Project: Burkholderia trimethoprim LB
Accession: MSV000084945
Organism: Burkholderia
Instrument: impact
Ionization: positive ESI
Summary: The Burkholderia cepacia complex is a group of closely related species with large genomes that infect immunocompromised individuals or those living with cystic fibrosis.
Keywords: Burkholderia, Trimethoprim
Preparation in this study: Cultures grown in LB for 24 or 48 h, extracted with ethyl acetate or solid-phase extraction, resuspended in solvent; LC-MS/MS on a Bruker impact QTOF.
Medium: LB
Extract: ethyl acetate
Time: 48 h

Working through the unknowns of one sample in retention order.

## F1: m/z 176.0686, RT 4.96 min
103.054 10 C8H7+ (C2H3NO2 lost)
130.065 100 C9H8N+ (CH2O2 lost)
131.068 11
174.036 3
176.071 10 C10H10NO2+ precursor
[M+H]+ of C10H9NO2; best candidate, uncertain: Indole-3-acetic acid, O=C(O)Cc1c[nH]c2ccccc12. Likely class: Indoles and derivatives.
Ranked candidates for C10H9NO2 [M+H]+: Indole-3-acetic acid, O=C(O)Cc1c[nH]c2ccccc12: 0.64; other: 0.36

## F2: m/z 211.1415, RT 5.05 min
70.065 27 C4H8N+
72.081 6 C4H10N+
86.097 25 C5H12N+
96.003 6
97.028 14 C5H5O2+
98.060 18 C5H8NO+
114.092 9 C6H12NO+ (C5H7NO lost)
123.014 8
130.065 5 C9H8N+ (C2H11NO2 lost)
137.071 4 C7H9N2O+ (C4H10O lost)
138.127 10 C9H16N+ (C2H3NO2 lost)
140.143 5 C9H18N+ (C2HNO2 lost)
151.008 13
154.073 19 C7H10N2O2+•
168.012 3
168.137 3 C10H18NO+ (HNCO lost)
169.075 3
179.003 22
181.991 4
183.149 10 C10H19N2O+ (CO lost)
185.164 3
196.007 15
197.013 8
209.127 5
211.144 100 C11H19N2O2+ precursor
Tentatively Cyclo(proline-leucine), CC(C)CC1NC(=O)C2CCCN2C1=O or a related isomer (C11H18N2O2, [M+H]+). Likely class: Carboxylic acids and derivatives.
Ranked candidates for C11H18N2O2 [M+H]+: Cyclo(proline-leucine), CC(C)CC1NC(=O)C2CCCN2C1=O: 0.42; other: 0.58

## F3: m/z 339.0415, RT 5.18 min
81.044 3 C4H5N2+
110.058 2
123.066 34 C5H7N4+
124.069 2
144.045 2 C9H6NO+
187.098 6 C10H11N4+
188.104 4
201.079 2
215.092 10 C11H11N4O+
216.100 14 C11H12N4O+•
231.087 11 C11H11N4O2+
244.095 3
245.103 5 C12H13N4O2+ (CH3Br lost)
259.082 5
294.010 2
295.017 6 C11H12BrN4O+ (C2H4O lost)
297.017 6
308.998 3 C11H10BrN4O2+ (C2H6 lost)
310.995 2
323.013 54 C12H12BrN4O2+ (CH4 lost)
324.018 10
325.012 42
326.017 3
339.045 100 C13H16BrN4O2+ precursor
[M+H]+ of C13H15BrN4O2, probably Brodimoprim, COc1cc(Cc2cnc(N)nc2N)cc(OC)c1Br. Likely class: Phenol ethers.
Ranked candidates for C13H15BrN4O2 [M+H]+: Brodimoprim, COc1cc(Cc2cnc(N)nc2N)cc(OC)c1Br: 0.78; COc1cc(Cc2cnc(N)nc2N)cc(Br)c1OC: 0.12; other: 0.10

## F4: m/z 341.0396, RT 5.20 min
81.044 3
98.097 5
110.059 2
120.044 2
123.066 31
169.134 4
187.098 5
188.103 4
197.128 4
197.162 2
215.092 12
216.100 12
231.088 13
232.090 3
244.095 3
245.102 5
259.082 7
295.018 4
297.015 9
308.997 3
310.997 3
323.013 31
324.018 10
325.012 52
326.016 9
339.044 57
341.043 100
Tentatively Brodimoprim, COc1cc(Cc2cnc(N)nc2N)cc(OC)c1Br or a related isomer (C13H15BrN4O2, [M+H]+). The selected precursor is its M+2 isotope peak.

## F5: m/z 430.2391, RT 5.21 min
81.070 12 C6H9+
84.081 13 C5H10N+ tetrahydropyridinium (piperidine type)
99.044 12 C5H7O2+
102.092 15 C5H12NO+
111.006 5
115.039 25 C5H7O3+
123.117 24 C9H15+
159.065 46 C7H11O4+
160.067 4
216.122 86 C10H18NO4+
217.124 8
229.067 7
242.139 5 C12H20NO4+
430.243 100 C21H36NO8+ precursor
[M+H]+ of C21H35NO8, probably COC(=O)CCC(=O)OCCN1C(C)(C)CC(OC(=O)CCC(=O)OC)CC1(C)C. Likely class: Carboxylic acids and derivatives.
Ranked candidates for C21H35NO8 [M+H]+: COC(=O)CCC(=O)OCCN1C(C)(C)CC(OC(=O)CCC(=O)OC)CC1(C)C: 0.78; other: 0.22

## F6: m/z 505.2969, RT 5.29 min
70.065 31 C4H8N+
86.097 9 C5H12N+
136.075 30 C8H10NO+
137.078 2
183.149 3
229.154 100 C11H21N2O3+
230.157 12
249.159 5 C14H21N2O2+
277.154 3
Tentatively CCC(C)C(NC(=O)C1CCCN1C(=O)C(NC(=O)C(N)Cc1ccc(O)cc1)C(C)CC)C(=O)O or a related isomer (C26H40N4O6, [M+H]+).

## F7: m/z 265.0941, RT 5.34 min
167.060 7 C11H7N2+ (C5H6O2 lost)
185.072 3
205.076 1
206.083 49 C14H10N2+•
207.089 15
208.094 1
219.092 12 C15H11N2+ (CH2O2 lost)
220.095 3
235.085 4 C15H11N2O+ (CH2O lost)
246.094 2
247.086 18 C16H11N2O+ (H2O lost)
248.092 5
265.097 100 C16H13N2O2+ precursor
[M+H]+ of C16H12N2O2, probably Perlolyrine, OCc1ccc(-c2nccc3c2[nH]c2ccccc23)o1.
Ranked candidates for C16H12N2O2 [M+H]+: Perlolyrine, OCc1ccc(-c2nccc3c2[nH]c2ccccc23)o1: 0.74; other: 0.26

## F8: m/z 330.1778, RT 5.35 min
86.097 26 C5H12N+
130.066 5 C9H8N+
132.080 5 C9H10N+
144.081 5 C10H10N+
146.060 4 C9H8NO+
158.083 17 C10H10N2+•
159.087 3
171.091 6 C11H11N2+
171.113 7 C8H15N2O2+
199.107 100 C9H15N2O3+
200.110 9
217.097 21 C12H13N2O2+
227.155 5 C15H19N2+
330.180 17 C18H24N3O3+ precursor
Tentative composition C18H24N3O3+.

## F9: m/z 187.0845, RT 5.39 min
86.097 23
91.054 5 C7H7+ (C4H4N2O lost)
118.065 3 C8H8N+ (C3H3NO lost)
119.049 9 C8H7O+ (C3H4N2 lost)
120.044 7 C7H6NO+ (C4H5N lost)
159.092 4 C10H11N2+ (CO lost)
160.075 5 C10H10NO+ (HCN lost)
187.086 100 C11H11N2O+ precursor
C11H11N2O+; most likely C11H10N2O as [M+H]+. No structure assigned.
Ranked candidates for C11H10N2O [M+H]+: 4-(2-methylpyrimidin-4-yl)phenol, Cc1nccc(-c2ccc(O)cc2)n1: 0.06; 2-(6-methylpyrimidin-4-yl)phenol, Cc1cc(-c2ccccc2O)ncn1: 0.05; Cc1cnc(-c2ccc(O)cc2)cn1 (in silico): 0.03; other: 0.86

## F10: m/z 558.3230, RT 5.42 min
70.065 23 C4H8N+
98.060 4 C5H8NO+
126.054 6 C6H8NO2+
171.148 5
195.114 4 C10H15N2O2+
263.138 64 C14H19N2O3+
264.142 7
285.090 6 C20H13O2+
303.101 7 C20H15O3+
360.191 100 C19H26N3O4+
361.195 18
421.143 5
558.328 10 C29H44N5O6+ precursor
[M+H]+ of C29H43N5O6; probably CC(C)C(N)C(=O)NC(C(=O)N1CCCC1C(=O)N1CCCC1C(=O)NC(Cc1ccccc1)C(=O)O)C(C)C or a near isomer. Likely class: Polypeptides.
Ranked candidates for C29H43N5O6 [M+H]+: CC(C)C(N)C(=O)NC(C(=O)N1CCCC1C(=O)N1CCCC1C(=O)NC(Cc1ccccc1)C(=O)O)C(C)C: 0.79; other: 0.21

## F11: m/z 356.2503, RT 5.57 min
72.081 5 C4H10N+
84.081 7 C5H10N+
86.096 24 C5H12N+
98.096 24 C6H12N+
112.112 6 C7H14N+
132.102 8 C6H14NO2+
144.043 6
154.159 97 C10H20N+
155.162 6
197.127 10
197.165 15 C11H21N2O+
199.086 14
211.180 16 C12H23N2O+
239.174 19 C13H23N2O2+
243.170 62 C12H23N2O3+
244.175 8
338.149 8
356.254 100 C18H34N3O4+ precursor
C18H34N3O4+; most likely C18H33N3O4 as [M+H]+. No structure assigned. Likely class: Carboxylic acids and derivatives.

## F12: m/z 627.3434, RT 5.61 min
70.065 28 C4H8N+
127.086 13 C6H11N2O+
155.082 35 C7H11N2O2+
183.148 5 C10H19N2O+
217.133 30 C13H17N2O+
229.154 97 C11H21N2O3+
230.157 14
245.127 11
269.055 13 C14H9N2O4+
286.176 35 C13H24N3O4+
287.181 6
309.048 6 C11H9N4O7+
340.166 18 C19H22N3O3+
341.164 12 C23H21N2O+
383.228 31 C18H31N4O5+
627.348 100 C32H47N6O7+ precursor
Tentatively Isoleucine, L-prolyl-phenylalanyl-prolylglycyl-prolyl-, CCC(C)C(NC(=O)C1CCCN1C(=O)CNC(=O)C1CCCN1C(=O)C(Cc1ccccc1)NC(=O)C1CCCN1)C(=O)O or a related isomer (C32H46N6O7, [M+H]+).
Ranked candidates for C32H46N6O7 [M+H]+: Isoleucine, L-prolyl-phenylalanyl-prolylglycyl-prolyl-, CCC(C)C(NC(=O)C1CCCN1C(=O)CNC(=O)C1CCCN1C(=O)C(Cc1ccccc1)NC(=O)C1CCCN1)C(=O)O: 0.69; CC(C)CC(NC(=O)C1CCCN1C(=O)CNC(=O)C1CCCN1C(=O)C(Cc1ccccc1)NC(=O)C1CCCN1)C(=O)O (in silico): 0.03; other: 0.28

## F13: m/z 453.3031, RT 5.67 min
70.065 13 C4H8N+
86.096 17 C5H12N+
98.096 10 C6H12N+
154.159 34 C10H20N+
182.153 6 C11H20NO+
195.149 18 C11H19N2O+
199.180 6 C11H23N2O+
211.180 18 C12H23N2O+
215.138 24 C10H19N2O3+
227.175 100 C12H23N2O2+
228.177 10
239.175 7 C13H23N2O2+
340.224 6 C17H30N3O4+
453.306 33 C23H41N4O5+ precursor
C23H41N4O5+; most likely C23H40N4O5 as [M+H]+. No structure assigned.

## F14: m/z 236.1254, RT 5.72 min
103.055 7 C8H7+
120.081 100 C8H10N+
121.084 8
166.086 49 C9H12NO2+ (C4H6O lost)
167.090 6
190.122 5 C12H16NO+ (CH2O2 lost)
206.083 28
207.091 18
219.149 3
[M+H]+ of C13H17NO3; best candidate, uncertain: Phe-C4:0, CCCC(=O)NC(Cc1ccccc1)C(=O)O. Likely class: Carboxylic acids and derivatives.
Ranked candidates for C13H17NO3 [M+H]+: Phe-C4:0, CCCC(=O)NC(Cc1ccccc1)C(=O)O: 0.52; 2-(2-methylpropanoylamino)-3-phenylpropanoic acid, CC(C)C(=O)NC(Cc1ccccc1)C(=O)O: 0.18; other: 0.30

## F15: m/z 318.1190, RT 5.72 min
70.065 6 C4H8N+
116.070 7
120.081 6 C8H10N+
130.065 6 C9H8N+
132.046 5
146.059 6 C9H8NO+
157.075 6
158.060 9 C10H8NO+
171.091 10 C11H11N2+
182.084 10 C12H10N2+•
273.102 36 C18H13N2O+ (CH3NO lost)
298.155 10
316.165 11
318.122 100 C19H16N3O2+ precursor
Tentative composition C19H16N3O2+. A better scan would help confirm this.

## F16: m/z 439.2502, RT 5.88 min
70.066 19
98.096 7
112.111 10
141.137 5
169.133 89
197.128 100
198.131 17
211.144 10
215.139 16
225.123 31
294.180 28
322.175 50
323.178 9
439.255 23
Candidate ion formulas, none certain: C21H35N4O6+, score 0.17. By mass alone: 98.096 C6H12N+, 70.066 C4H8N+.

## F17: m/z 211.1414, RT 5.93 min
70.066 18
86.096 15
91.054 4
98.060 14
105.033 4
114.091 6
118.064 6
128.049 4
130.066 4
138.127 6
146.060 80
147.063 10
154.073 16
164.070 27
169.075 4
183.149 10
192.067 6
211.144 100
The ion is C11H19N2O2+.

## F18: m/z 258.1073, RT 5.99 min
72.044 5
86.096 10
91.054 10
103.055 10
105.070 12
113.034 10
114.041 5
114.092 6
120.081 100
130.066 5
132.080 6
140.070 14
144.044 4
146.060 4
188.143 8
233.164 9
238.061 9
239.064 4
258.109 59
Candidate ion formulas, none certain: C10H16N3O5+, score 0.08. By mass alone: 132.080 C9H10N+, 120.081 C8H10N+, 114.092 C6H12NO+, 113.034 C4H5N2O2+, 105.070 C8H9+, 103.055 C8H7+, 91.054 C7H7+, 86.096 C5H12N+.

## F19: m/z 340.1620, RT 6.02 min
107.049 24 C7H7O+
136.063 10
137.070 3
168.052 8
190.098 3
205.120 2
206.128 6 C11H16N3O+
218.091 6 C11H12N3O2+
219.099 11 C11H13N3O2+•
233.115 11 C12H15N3O2+•
234.123 100 C12H16N3O2+
235.126 12
340.165 75 C19H22N3O3+ precursor
C19H22N3O3+; most likely C19H21N3O3 as [M+H]+. No structure assigned.
